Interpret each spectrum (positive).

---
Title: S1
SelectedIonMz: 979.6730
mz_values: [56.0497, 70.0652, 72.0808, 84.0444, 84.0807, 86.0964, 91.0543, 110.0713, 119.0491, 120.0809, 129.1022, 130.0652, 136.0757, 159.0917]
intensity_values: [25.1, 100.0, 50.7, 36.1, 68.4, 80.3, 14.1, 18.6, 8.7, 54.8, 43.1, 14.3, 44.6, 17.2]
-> Small ions: 159.0917 C10H11N2+, 136.0757 C8H10NO+, 130.0652 C9H8N+, 129.1022 C6H13N2O+, 120.0809 C8H10N+, 110.0713 C5H8N3+, 91.0543 C7H7+, 86.0964 C5H12N+, 84.0807 C5H10N+, 84.0444 C4H6NO+, 72.0808 C4H10N+, 70.0652 C4H8N+, 56.0497 C3H6N+. RT 5.6 min.

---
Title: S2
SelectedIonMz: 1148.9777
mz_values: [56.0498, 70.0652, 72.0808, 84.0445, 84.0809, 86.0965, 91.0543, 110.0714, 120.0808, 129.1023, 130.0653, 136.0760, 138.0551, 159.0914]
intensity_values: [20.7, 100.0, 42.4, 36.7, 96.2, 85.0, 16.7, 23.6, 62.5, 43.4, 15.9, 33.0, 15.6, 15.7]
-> Small ions: 159.0914 C10H11N2+, 138.0551 C7H8NO2+, 136.0760 C8H10NO+, 130.0653 C9H8N+, 129.1023 C6H13N2O+, 120.0808 C8H10N+, 110.0714 C5H8N3+, 91.0543 C7H7+, 86.0965 C5H12N+, 84.0809 C5H10N+, 84.0445 C4H6NO+, 72.0808 C4H10N+, 70.0652 C4H8N+, 56.0498 C3H6N+. RT 5.5 min.

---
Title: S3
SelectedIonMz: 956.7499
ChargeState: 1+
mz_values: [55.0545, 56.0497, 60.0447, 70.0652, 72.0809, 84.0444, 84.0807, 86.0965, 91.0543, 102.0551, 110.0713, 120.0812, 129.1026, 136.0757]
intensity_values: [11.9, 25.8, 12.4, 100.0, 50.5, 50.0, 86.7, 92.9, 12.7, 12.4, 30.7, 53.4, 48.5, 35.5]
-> Small ions: 136.0757 C8H10NO+, 129.1026 C6H13N2O+, 120.0812 C8H10N+, 110.0713 C5H8N3+, 102.0551 C4H8NO2+, 91.0543 C7H7+, 86.0965 C5H12N+, 84.0807 C5H10N+, 84.0444 C4H6NO+, 72.0809 C4H10N+, 70.0652 C4H8N+, 60.0447 C2H6NO+, 56.0497 C3H6N+, 55.0545 C4H7+. RT 5.5 min.

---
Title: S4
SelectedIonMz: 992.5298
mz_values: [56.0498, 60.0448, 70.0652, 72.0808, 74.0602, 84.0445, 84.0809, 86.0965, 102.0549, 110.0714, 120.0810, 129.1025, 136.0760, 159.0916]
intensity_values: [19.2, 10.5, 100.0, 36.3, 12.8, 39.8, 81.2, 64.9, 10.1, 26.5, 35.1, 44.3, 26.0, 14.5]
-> Small ions: 159.0916 C10H11N2+, 136.0760 C8H10NO+, 129.1025 C6H13N2O+, 120.0810 C8H10N+, 110.0714 C5H8N3+, 102.0549 C4H8NO2+, 86.0965 C5H12N+, 84.0809 C5H10N+, 84.0445 C4H6NO+, 74.0602 C3H8NO+, 72.0808 C4H10N+, 70.0652 C4H8N+, 60.0448 C2H6NO+, 56.0498 C3H6N+. RT 5.6 min.

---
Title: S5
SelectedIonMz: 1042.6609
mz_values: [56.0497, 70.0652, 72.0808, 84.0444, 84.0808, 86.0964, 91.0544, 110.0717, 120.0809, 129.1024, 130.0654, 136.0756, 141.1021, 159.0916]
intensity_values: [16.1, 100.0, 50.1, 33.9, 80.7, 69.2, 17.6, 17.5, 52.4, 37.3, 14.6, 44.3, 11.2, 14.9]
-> Small ions: 159.0916 C10H11N2+, 136.0756 C8H10NO+, 130.0654 C9H8N+, 129.1024 C6H13N2O+, 120.0809 C8H10N+, 91.0544 C7H7+, 86.0964 C5H12N+, 84.0808 C5H10N+, 84.0444 C4H6NO+, 72.0808 C4H10N+, 70.0652 C4H8N+, 56.0497 C3H6N+. RT 5.4 min.

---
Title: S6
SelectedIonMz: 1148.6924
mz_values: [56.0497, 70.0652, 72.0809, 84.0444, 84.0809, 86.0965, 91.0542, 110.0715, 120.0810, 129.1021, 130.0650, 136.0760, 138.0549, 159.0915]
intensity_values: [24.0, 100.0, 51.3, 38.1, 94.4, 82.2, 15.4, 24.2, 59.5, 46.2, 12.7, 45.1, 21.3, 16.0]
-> Small ions: 159.0915 C10H11N2+, 138.0549 C7H8NO2+, 136.0760 C8H10NO+, 130.0650 C9H8N+, 120.0810 C8H10N+, 91.0542 C7H7+, 86.0965 C5H12N+, 84.0809 C5H10N+, 84.0444 C4H6NO+, 72.0809 C4H10N+, 70.0652 C4H8N+, 56.0497 C3H6N+. RT 5.5 min.

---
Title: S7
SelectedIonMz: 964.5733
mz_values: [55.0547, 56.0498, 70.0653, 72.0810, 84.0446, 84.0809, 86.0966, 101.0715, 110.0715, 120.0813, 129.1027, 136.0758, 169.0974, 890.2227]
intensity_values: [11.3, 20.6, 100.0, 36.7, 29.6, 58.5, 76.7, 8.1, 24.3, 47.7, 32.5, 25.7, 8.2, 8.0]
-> Small ions: 169.0974 C8H13N2O2+, 136.0758 C8H10NO+, 129.1027 C6H13N2O+, 120.0813 C8H10N+, 110.0715 C5H8N3+, 101.0715 C4H9N2O+, 86.0966 C5H12N+, 84.0809 C5H10N+, 84.0446 C4H6NO+, 72.0810 C4H10N+, 70.0653 C4H8N+, 56.0498 C3H6N+, 55.0547 C4H7+. RT 5.5 min.

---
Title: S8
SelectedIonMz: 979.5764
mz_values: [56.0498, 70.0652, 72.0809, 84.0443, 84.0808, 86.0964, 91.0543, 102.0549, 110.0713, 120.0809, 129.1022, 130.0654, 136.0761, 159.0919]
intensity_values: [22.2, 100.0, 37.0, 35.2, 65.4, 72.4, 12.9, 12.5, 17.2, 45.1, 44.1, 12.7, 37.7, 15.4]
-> C52H79N6O12+; most likely C26H39N3O6 as [2M+H]+. No structure assigned. Class: Carboxylic acids and derivatives. This ion alone may not settle the call. Estimated probability 0.76. RT 5.6 min.
Fragment ions: 159.0919 = C10H11N2+; 136.0761 = C8H10NO+; 130.0654 = C9H8N+; 129.1022 = C6H13N2O+; 120.0809 = C8H10N+; 110.0713 = C5H8N3+; 102.0549 = C4H8NO2+; 91.0543 = C7H7+; 86.0964 = C5H12N+; 84.0808 = C5H10N+; 84.0443 = C4H6NO+; 72.0809 = C4H10N+; 70.0652 = C4H8N+; 56.0498 = C3H6N+

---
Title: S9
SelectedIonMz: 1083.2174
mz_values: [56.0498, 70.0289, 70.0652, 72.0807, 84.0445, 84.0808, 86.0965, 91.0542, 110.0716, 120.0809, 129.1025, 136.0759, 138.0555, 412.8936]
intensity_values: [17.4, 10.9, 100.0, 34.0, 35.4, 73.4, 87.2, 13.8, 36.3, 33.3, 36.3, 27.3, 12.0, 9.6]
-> Small ions: 138.0555 C7H8NO2+, 136.0759 C8H10NO+, 129.1025 C6H13N2O+, 120.0809 C8H10N+, 91.0542 C7H7+, 86.0965 C5H12N+, 84.0808 C5H10N+, 84.0445 C4H6NO+, 72.0807 C4H10N+, 70.0652 C4H8N+, 70.0289 C3H4NO+, 56.0498 C3H6N+. RT 5.5 min.

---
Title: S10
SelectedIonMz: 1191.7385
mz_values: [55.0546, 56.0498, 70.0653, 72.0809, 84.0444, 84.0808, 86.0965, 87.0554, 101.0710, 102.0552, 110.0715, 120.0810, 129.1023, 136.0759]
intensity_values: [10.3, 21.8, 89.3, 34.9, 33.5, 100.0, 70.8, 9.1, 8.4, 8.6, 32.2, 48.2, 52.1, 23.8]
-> Small ions: 136.0759 C8H10NO+, 129.1023 C6H13N2O+, 120.0810 C8H10N+, 102.0552 C4H8NO2+, 101.0710 C4H9N2O+, 87.0554 C3H7N2O+, 86.0965 C5H12N+, 84.0808 C5H10N+, 84.0444 C4H6NO+, 72.0809 C4H10N+, 70.0653 C4H8N+, 56.0498 C3H6N+, 55.0546 C4H7+. RT 5.4 min.

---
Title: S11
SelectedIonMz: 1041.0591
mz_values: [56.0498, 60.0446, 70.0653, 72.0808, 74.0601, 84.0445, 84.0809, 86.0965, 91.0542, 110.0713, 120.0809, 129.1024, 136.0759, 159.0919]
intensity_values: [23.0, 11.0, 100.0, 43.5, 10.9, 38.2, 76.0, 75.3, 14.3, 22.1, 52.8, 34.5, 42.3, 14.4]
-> Small ions: 159.0919 C10H11N2+, 136.0759 C8H10NO+, 129.1024 C6H13N2O+, 120.0809 C8H10N+, 110.0713 C5H8N3+, 91.0542 C7H7+, 86.0965 C5H12N+, 84.0809 C5H10N+, 84.0445 C4H6NO+, 74.0601 C3H8NO+, 72.0808 C4H10N+, 70.0653 C4H8N+, 60.0446 C2H6NO+, 56.0498 C3H6N+. RT 5.5 min.

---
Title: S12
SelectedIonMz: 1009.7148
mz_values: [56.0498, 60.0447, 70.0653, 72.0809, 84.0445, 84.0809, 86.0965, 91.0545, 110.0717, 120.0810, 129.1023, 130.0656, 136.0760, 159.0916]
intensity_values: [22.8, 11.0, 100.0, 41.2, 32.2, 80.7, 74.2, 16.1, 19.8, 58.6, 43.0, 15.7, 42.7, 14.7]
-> Small ions: 159.0916 C10H11N2+, 136.0760 C8H10NO+, 130.0656 C9H8N+, 129.1023 C6H13N2O+, 120.0810 C8H10N+, 91.0545 C7H7+, 86.0965 C5H12N+, 84.0809 C5H10N+, 84.0445 C4H6NO+, 72.0809 C4H10N+, 70.0653 C4H8N+, 60.0447 C2H6NO+, 56.0498 C3H6N+. RT 5.6 min.

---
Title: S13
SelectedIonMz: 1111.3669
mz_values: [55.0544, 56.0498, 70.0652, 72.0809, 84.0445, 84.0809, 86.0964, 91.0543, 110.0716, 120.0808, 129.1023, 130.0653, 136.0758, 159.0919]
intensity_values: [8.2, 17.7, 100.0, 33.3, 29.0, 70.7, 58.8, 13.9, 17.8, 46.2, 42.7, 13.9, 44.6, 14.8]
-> Small ions: 159.0919 C10H11N2+, 136.0758 C8H10NO+, 130.0653 C9H8N+, 129.1023 C6H13N2O+, 120.0808 C8H10N+, 91.0543 C7H7+, 86.0964 C5H12N+, 84.0809 C5H10N+, 84.0445 C4H6NO+, 72.0809 C4H10N+, 70.0652 C4H8N+, 56.0498 C3H6N+, 55.0544 C4H7+. RT 5.6 min.

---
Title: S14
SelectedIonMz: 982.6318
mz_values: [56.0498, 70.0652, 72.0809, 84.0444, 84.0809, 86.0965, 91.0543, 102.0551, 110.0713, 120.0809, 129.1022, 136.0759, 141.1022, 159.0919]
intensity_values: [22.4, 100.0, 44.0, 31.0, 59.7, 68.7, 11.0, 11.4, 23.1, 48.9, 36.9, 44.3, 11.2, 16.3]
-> Small ions: 159.0919 C10H11N2+, 141.1022 C7H13N2O+, 136.0759 C8H10NO+, 129.1022 C6H13N2O+, 120.0809 C8H10N+, 110.0713 C5H8N3+, 102.0551 C4H8NO2+, 91.0543 C7H7+, 86.0965 C5H12N+, 84.0809 C5H10N+, 84.0444 C4H6NO+, 72.0809 C4H10N+, 70.0652 C4H8N+, 56.0498 C3H6N+. RT 5.6 min.

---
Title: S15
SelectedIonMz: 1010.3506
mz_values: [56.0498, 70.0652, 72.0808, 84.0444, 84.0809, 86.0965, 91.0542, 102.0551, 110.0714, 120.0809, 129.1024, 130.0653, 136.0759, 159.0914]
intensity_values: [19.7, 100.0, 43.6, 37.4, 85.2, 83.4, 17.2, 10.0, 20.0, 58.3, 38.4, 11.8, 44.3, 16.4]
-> Small ions: 159.0914 C10H11N2+, 136.0759 C8H10NO+, 130.0653 C9H8N+, 129.1024 C6H13N2O+, 120.0809 C8H10N+, 110.0714 C5H8N3+, 102.0551 C4H8NO2+, 91.0542 C7H7+, 86.0965 C5H12N+, 84.0809 C5H10N+, 84.0444 C4H6NO+, 72.0808 C4H10N+, 70.0652 C4H8N+, 56.0498 C3H6N+. RT 5.5 min.

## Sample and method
Organism: Mus musculus
MS platform: Q Exactive
Material: feces
Method: Q Exactive
Strain: C57BL/6J
Title: Hyperglycemic Gut Antibiotic Resilience
